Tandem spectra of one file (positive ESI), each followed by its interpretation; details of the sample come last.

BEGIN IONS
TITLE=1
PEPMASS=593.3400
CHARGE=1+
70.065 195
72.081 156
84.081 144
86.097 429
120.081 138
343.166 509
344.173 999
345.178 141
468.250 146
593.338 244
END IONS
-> By mass alone: 120.081 C8H10N+, 86.097 C5H12N+, 84.081 C5H10N+, 72.081 C4H10N+, 70.065 C4H8N+. Possible markers: 86.097 (leucine or isoleucine immonium), 70.065 (proline immonium). Eluted at 264 s.

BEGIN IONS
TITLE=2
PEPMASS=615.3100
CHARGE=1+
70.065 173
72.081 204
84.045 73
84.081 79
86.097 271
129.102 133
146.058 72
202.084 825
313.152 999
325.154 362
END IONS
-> By mass alone: 86.097 C5H12N+, 84.081 C5H10N+, 84.045 C4H6NO+, 72.081 C4H10N+, 70.065 C4H8N+. Possible markers: 86.097 (leucine or isoleucine immonium), 70.065 (proline immonium). Eluted at 309 s.

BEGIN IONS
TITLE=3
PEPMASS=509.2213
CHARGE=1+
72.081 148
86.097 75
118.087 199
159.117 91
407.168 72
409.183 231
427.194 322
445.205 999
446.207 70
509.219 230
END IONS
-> Losses from the precursor: CH2O2 + H2O to 445.205. By mass alone: 159.117 C12H15+, 118.087 C5H12NO2+, 86.097 C5H12N+, 72.081 C4H10N+. Formula candidates: C27H33N4O4S+, score 0.16. Eluted at 281 s.

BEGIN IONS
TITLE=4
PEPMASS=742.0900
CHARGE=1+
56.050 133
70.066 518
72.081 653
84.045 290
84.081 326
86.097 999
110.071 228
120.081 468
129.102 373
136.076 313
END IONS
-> By mass alone: 136.076 C8H10NO+, 129.102 C6H13N2O+, 120.081 C8H10N+, 110.071 C5H8N3+, 86.097 C5H12N+, 84.081 C5H10N+, 84.045 C4H6NO+, 72.081 C4H10N+, 70.066 C4H8N+, 56.050 C3H6N+. Possible markers: 136.076 (tyrosine immonium), 120.081 (phenylalanine immonium), 110.071 (histidine immonium). Eluted at 286 s.

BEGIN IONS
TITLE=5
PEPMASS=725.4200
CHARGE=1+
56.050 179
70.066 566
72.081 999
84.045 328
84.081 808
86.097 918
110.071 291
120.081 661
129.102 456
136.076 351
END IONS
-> By mass alone: 136.076 C8H10NO+, 120.081 C8H10N+, 110.071 C5H8N3+, 86.097 C5H12N+, 84.081 C5H10N+, 84.045 C4H6NO+, 72.081 C4H10N+, 70.066 C4H8N+, 56.050 C3H6N+. Possible markers: 136.076 (tyrosine immonium), 120.081 (phenylalanine immonium), 110.071 (histidine immonium). Eluted at 311 s.

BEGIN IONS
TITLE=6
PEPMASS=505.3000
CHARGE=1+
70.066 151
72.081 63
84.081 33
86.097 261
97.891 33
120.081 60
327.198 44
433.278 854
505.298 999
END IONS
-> By mass alone: 120.081 C8H10N+, 86.097 C5H12N+, 72.081 C4H10N+, 70.066 C4H8N+. Possible markers: 86.097 (leucine or isoleucine immonium), 70.066 (proline immonium). Eluted at 259 s.

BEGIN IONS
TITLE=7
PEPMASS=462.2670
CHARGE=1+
107.086 170 C8H11+
126.022 999 C2H8NO3S+
159.117 165 C12H15+
199.148 180 C15H19+
208.065 179 C7H14NO4S+
209.132 324 C16H17+
227.143 271 C16H19O+
319.243 404 C24H31+
337.254 680 C24H33O+
462.268 535 C26H40NO4S+ precursor
END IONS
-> Ion formula probably C26H40NO4S+. (p = 0.64). Eluted at 285 s.

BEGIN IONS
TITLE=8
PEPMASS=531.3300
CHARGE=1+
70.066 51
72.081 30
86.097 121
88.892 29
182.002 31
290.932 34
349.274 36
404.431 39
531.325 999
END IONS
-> By mass alone: 86.097 C5H12N+, 72.081 C4H10N+, 70.066 C4H8N+. Possible markers: 86.097 (leucine or isoleucine immonium), 70.066 (proline immonium). Eluted at 285 s.

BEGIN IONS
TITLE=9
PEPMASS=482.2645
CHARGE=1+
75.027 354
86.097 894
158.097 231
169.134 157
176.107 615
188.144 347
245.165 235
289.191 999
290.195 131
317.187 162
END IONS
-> By mass alone: 169.134 C9H17N2O+, 158.097 C11H12N+, 86.097 C5H12N+. Possible markers: 86.097 (leucine or isoleucine immonium). Eluted at 289 s.

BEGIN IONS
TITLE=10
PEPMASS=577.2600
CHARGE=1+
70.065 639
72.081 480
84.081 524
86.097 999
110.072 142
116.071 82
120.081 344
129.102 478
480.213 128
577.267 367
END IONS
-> By mass alone: 129.102 C6H13N2O+, 120.081 C8H10N+, 116.071 C5H10NO2+, 110.072 C5H8N3+, 86.097 C5H12N+, 84.081 C5H10N+, 72.081 C4H10N+, 70.065 C4H8N+. Possible markers: 120.081 (phenylalanine immonium), 86.097 (leucine or isoleucine immonium), 84.081 (lysine or pipecolate immonium). Formula candidates: C25H41N2O13+, score 0.42. Eluted at 261 s.

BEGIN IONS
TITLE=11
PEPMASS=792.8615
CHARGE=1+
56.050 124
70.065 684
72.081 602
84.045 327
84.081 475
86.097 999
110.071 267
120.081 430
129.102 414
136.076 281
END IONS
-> By mass alone: 136.076 C8H10NO+, 129.102 C6H13N2O+, 120.081 C8H10N+, 110.071 C5H8N3+, 86.097 C5H12N+, 84.081 C5H10N+, 84.045 C4H6NO+, 72.081 C4H10N+, 70.065 C4H8N+, 56.050 C3H6N+. Possible markers: 136.076 (tyrosine immonium), 120.081 (phenylalanine immonium), 110.071 (histidine immonium). Eluted at 271 s.

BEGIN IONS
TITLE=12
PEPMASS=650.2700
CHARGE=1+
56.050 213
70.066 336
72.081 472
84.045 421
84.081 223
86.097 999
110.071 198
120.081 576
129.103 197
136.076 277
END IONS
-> By mass alone: 129.103 C6H13N2O+, 120.081 C8H10N+, 110.071 C5H8N3+, 86.097 C5H12N+, 84.081 C5H10N+, 84.045 C4H6NO+, 72.081 C4H10N+, 70.066 C4H8N+, 56.050 C3H6N+. Possible markers: 120.081 (phenylalanine immonium), 110.071 (histidine immonium), 86.097 (leucine or isoleucine immonium). Eluted at 304 s.

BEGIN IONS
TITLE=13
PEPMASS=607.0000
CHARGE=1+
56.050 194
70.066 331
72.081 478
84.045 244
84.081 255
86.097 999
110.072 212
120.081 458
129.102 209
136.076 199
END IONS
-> By mass alone: 136.076 C8H10NO+, 129.102 C6H13N2O+, 120.081 C8H10N+, 110.072 C5H8N3+, 86.097 C5H12N+, 84.081 C5H10N+, 84.045 C4H6NO+, 72.081 C4H10N+, 70.066 C4H8N+, 56.050 C3H6N+. Possible markers: 136.076 (tyrosine immonium), 120.081 (phenylalanine immonium), 110.072 (histidine immonium). Eluted at 294 s.

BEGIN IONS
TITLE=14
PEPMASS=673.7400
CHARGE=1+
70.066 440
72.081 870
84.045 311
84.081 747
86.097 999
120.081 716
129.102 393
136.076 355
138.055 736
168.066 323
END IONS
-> By mass alone: 168.066 C8H10NO3+, 138.055 C7H8NO2+, 136.076 C8H10NO+, 129.102 C6H13N2O+, 120.081 C8H10N+, 86.097 C5H12N+, 84.081 C5H10N+, 84.045 C4H6NO+, 72.081 C4H10N+, 70.066 C4H8N+. Possible markers: 136.076 (tyrosine immonium), 120.081 (phenylalanine immonium), 86.097 (leucine or isoleucine immonium). Eluted at 294 s.

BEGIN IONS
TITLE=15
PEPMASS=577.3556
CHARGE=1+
70.065 46
72.081 19
84.081 16
86.097 23
505.335 714 C24H50NaO9+
506.339 61
577.357 999 C27H54NaO11+ precursor
END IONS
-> Tentatively CCCCCCCCOCCOCCOCCOCCOCCOCCOCCOCCOCCC(=O)O (C27H54O11, [M+Na]+). (p = 0.51). Eluted at 296 s.
Structure candidates for C27H54O11 [M+Na]+, most likely first: CCCCCCCCOCCOCCOCCOCCOCCOCCOCCOCCOCCC(=O)O: 0.51 | other: 0.49

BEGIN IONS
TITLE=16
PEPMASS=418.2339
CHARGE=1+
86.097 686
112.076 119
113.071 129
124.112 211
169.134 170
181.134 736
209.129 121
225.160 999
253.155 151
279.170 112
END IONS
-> Formula candidates: C22H32N3O5+, score 0.64. If right, neutral C22H31N3O5, [M+H]+. Under C22H32N3O5+: fragment formulas: 279.170 C15H23N2O3+, 253.155 C13H21N2O3+, 225.160 C12H21N2O2+, 209.129 C11H17N2O2+, 181.134 C10H17N2O+, 169.134 C9H17N2O+, 124.112 C8H14N+, 113.071 C5H9N2O+, 112.076 C6H10NO+, 86.097 C5H12N+. Eluted at 258 s.

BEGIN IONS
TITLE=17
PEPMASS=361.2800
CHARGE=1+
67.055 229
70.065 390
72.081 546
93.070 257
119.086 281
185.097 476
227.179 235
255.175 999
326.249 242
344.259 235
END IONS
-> By mass alone: 119.086 C9H11+, 93.070 C7H9+, 72.081 C4H10N+, 70.065 C4H8N+, 67.055 C5H7+. Possible markers: 70.065 (proline immonium). Eluted at 309 s.

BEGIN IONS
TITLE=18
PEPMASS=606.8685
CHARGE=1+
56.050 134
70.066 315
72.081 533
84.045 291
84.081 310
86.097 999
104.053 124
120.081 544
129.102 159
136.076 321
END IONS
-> By mass alone: 136.076 C8H10NO+, 120.081 C8H10N+, 86.097 C5H12N+, 84.081 C5H10N+, 84.045 C4H6NO+, 72.081 C4H10N+, 70.066 C4H8N+, 56.050 C3H6N+. Possible markers: 136.076 (tyrosine immonium), 120.081 (phenylalanine immonium), 86.097 (leucine or isoleucine immonium). Eluted at 303 s.

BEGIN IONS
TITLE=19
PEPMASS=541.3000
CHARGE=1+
70.065 194 C4H8N+
86.097 168 C5H12N+
116.071 451 C5H10NO2+
120.081 323 C8H10N+
138.092 927 C8H12NO+
140.107 183 C8H14NO+
207.150 219 C12H19N2O+
251.176 999 C14H23N2O2+
263.139 313 C14H19N2O3+
279.171 525 C15H23N2O3+
END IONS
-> Ion C29H41N4O6+, likely [M+H]+ of C29H40N4O6; structure open. (p = 0.74). Eluted at 282 s.

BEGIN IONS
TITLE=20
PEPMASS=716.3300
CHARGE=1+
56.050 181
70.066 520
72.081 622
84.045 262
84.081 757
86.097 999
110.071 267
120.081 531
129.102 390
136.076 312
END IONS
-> By mass alone: 136.076 C8H10NO+, 129.102 C6H13N2O+, 120.081 C8H10N+, 110.071 C5H8N3+, 86.097 C5H12N+, 84.081 C5H10N+, 84.045 C4H6NO+, 72.081 C4H10N+, 70.066 C4H8N+, 56.050 C3H6N+. Possible markers: 136.076 (tyrosine immonium), 120.081 (phenylalanine immonium), 110.071 (histidine immonium). Eluted at 311 s.

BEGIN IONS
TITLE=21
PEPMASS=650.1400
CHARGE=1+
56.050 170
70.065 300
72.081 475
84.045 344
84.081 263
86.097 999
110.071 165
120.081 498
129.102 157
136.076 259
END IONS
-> By mass alone: 136.076 C8H10NO+, 129.102 C6H13N2O+, 120.081 C8H10N+, 110.071 C5H8N3+, 86.097 C5H12N+, 84.081 C5H10N+, 84.045 C4H6NO+, 72.081 C4H10N+, 70.065 C4H8N+, 56.050 C3H6N+. Possible markers: 136.076 (tyrosine immonium), 120.081 (phenylalanine immonium), 110.071 (histidine immonium). Eluted at 292 s.

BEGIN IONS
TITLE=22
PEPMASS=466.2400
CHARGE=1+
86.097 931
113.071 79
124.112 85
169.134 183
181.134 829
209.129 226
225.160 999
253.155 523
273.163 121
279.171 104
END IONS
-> By mass alone: 169.134 C9H17N2O+, 124.112 C8H14N+, 113.071 C5H9N2O+, 86.097 C5H12N+. Possible markers: 86.097 (leucine or isoleucine immonium). Eluted at 259 s.

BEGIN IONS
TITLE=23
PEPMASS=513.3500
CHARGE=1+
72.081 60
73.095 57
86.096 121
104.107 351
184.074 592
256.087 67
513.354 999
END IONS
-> By mass alone: 104.107 C5H14NO+, 86.096 C5H12N+, 72.081 C4H10N+. Possible markers: 104.107 (choline). Eluted at 300 s.

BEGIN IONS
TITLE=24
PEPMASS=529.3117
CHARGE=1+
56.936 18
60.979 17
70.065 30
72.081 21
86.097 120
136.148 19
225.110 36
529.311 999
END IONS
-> By mass alone: 86.097 C5H12N+, 72.081 C4H10N+, 70.065 C4H8N+. Possible markers: 86.097 (leucine or isoleucine immonium), 70.065 (proline immonium). Eluted at 278 s.

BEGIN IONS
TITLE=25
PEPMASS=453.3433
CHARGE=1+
60.056 142
67.055 186 C5H7+
70.066 147 C4H8N+
81.070 281 C6H9+
95.086 267 C7H11+
109.101 70 C8H13+
116.071 131 C5H10NO2+
175.119 999 C6H15N4O2+
279.232 96 C18H31O2+
453.345 364 C24H45N4O4+ precursor
END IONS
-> Ion formula probably C24H45N4O4+. This spectrum alone may not be enough to confirm it. (p = 0.62). Eluted at 262 s.

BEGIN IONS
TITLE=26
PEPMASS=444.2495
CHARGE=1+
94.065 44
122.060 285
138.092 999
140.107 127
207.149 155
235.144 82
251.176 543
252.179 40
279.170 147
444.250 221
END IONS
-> Formula candidates: C24H34N3O5+, score 0.72. If right, neutral C24H33N3O5, [M+H]+. Under C24H34N3O5+: fragments: 279.170 C15H23N2O3+, 251.176 C14H23N2O2+, 235.144 C13H19N2O2+, 207.149 C12H19N2O+, 140.107 C8H14NO+, 138.092 C8H12NO+, 122.060 C7H8NO+, 94.065 C6H8N+. Eluted at 280 s.

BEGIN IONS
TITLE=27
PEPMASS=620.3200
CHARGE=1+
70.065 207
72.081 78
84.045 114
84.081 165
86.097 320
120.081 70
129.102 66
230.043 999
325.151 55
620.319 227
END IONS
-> By mass alone: 120.081 C8H10N+, 86.097 C5H12N+, 84.081 C5H10N+, 84.045 C4H6NO+, 72.081 C4H10N+, 70.065 C4H8N+. Possible markers: 86.097 (leucine or isoleucine immonium), 84.081 (lysine or pipecolate immonium), 70.065 (proline immonium). Eluted at 311 s.

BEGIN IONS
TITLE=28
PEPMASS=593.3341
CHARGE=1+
86.097 54 C5H12N+
120.081 30
124.076 105 C7H10NO+
180.102 999 C10H14NO2+
181.106 62
303.170 404 C17H23N2O3+
304.174 35
343.165 40 C19H23N2O4+
344.174 32
468.250 30
END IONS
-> Tentatively Urobilinogen, CCC1=C(C)C(Cc2[nH]c(Cc3[nH]c(CC4NC(=O)C(C)=C4CC)c(C)c3CCC(=O)O)c(CCC(=O)O)c2C)NC1=O (C33H44N4O6, [M+H]+). (p = 0.70). Eluted at 301 s.
Structure candidates for C33H44N4O6 [M+H]+, most likely first: Urobilinogen, CCC1=C(C)C(Cc2[nH]c(Cc3[nH]c(CC4NC(=O)C(C)=C4CC)c(C)c3CCC(=O)O)c(CCC(=O)O)c2C)NC1=O: 0.70 | CCC1=C(C)C(Cc2[nH]c(Cc3[nH]c(CC4NC(=O)C(CC)=C4C)c(C)c3CCC(=O)O)c(CCC(=O)O)c2C)NC1=O: 0.06 | other: 0.24

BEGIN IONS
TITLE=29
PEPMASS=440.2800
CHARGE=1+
60.081 34
86.097 195 C5H12N+
95.085 28
104.107 781 C5H14NO+
125.000 50 C2H6O4P+
184.074 999 C5H15NO4P+
185.076 28
257.212 28
422.272 48
440.280 93 C20H43NO7P+ precursor
END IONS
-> The ion is C20H43NO7P+. (p = 1.00). Eluted at 301 s.

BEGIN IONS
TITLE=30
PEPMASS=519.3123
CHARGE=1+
72.081 24
86.097 28
148.004 32
447.294 999 C21H44NaO8+
448.300 108
519.314 919 C24H48NaO10+ precursor
END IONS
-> Tentatively CCCCCCCOCCOCCOCCOCCOCCOCCOCCOCCC(=O)O (C24H48O10, [M+Na]+). This scan alone may not settle the call. (p = 0.58). Eluted at 274 s.
Structure candidates for C24H48O10 [M+Na]+, most likely first: CCCCCCCOCCOCCOCCOCCOCCOCCOCCOCCC(=O)O: 0.58 | other: 0.42

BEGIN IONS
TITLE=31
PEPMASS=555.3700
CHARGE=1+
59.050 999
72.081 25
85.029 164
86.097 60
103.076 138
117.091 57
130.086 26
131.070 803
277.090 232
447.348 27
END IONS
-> By mass alone: 131.070 C6H11O3+, 117.091 C6H13O2+, 103.076 C5H11O2+, 86.097 C5H12N+, 85.029 C4H5O2+, 59.050 C3H7O+. Eluted at 295 s.

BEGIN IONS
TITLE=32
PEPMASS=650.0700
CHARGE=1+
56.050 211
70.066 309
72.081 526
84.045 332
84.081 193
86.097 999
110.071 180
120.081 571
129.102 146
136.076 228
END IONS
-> By mass alone: 136.076 C8H10NO+, 129.102 C6H13N2O+, 120.081 C8H10N+, 110.071 C5H8N3+, 86.097 C5H12N+, 84.081 C5H10N+, 84.045 C4H6NO+, 72.081 C4H10N+, 70.066 C4H8N+, 56.050 C3H6N+. Possible markers: 136.076 (tyrosine immonium), 120.081 (phenylalanine immonium), 110.071 (histidine immonium). Eluted at 293 s.

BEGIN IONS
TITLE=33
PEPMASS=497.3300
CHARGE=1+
59.050 999 C3H7O+
103.076 101 C5H11O2+
117.091 51 C6H13O2+
131.071 756 C6H11O3+
331.081 54
447.347 24
END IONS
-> Ion C24H49O10+, likely [M+H]+ of C24H48O10; structure open. (p = 0.83). Eluted at 276 s.
Structure candidates for C24H48O10 [M+H]+, most likely first: CC(O)COC(C)COC(C)COC(C)COC(C)COC(C)COC(C)COC(C)C(=O)O (in silico): 0.18 | CC(O)COC(C)COC(C)COC(C)C(=O)OC(C)COC(C)COC(C)COC(C)CO: 0.05 | CC(O)COC(C)COC(C)COC(C)COC(C)COC(C)COC(C)COCCC(=O)O: 0.04 | other: 0.73

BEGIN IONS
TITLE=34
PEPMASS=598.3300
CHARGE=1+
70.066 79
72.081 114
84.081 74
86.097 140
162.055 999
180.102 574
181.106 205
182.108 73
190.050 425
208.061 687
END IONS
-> By mass alone: 86.097 C5H12N+, 84.081 C5H10N+, 72.081 C4H10N+, 70.066 C4H8N+. Eluted at 310 s.

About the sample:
Organism: Mus musculus
Acquired on: Q Exactive
Method: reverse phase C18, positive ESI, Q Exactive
Extract: methanol-water (1:1)
Material: colon
Data set: ABX 3D Mouse Plates 1-16
Tags: 3DMouse
Repository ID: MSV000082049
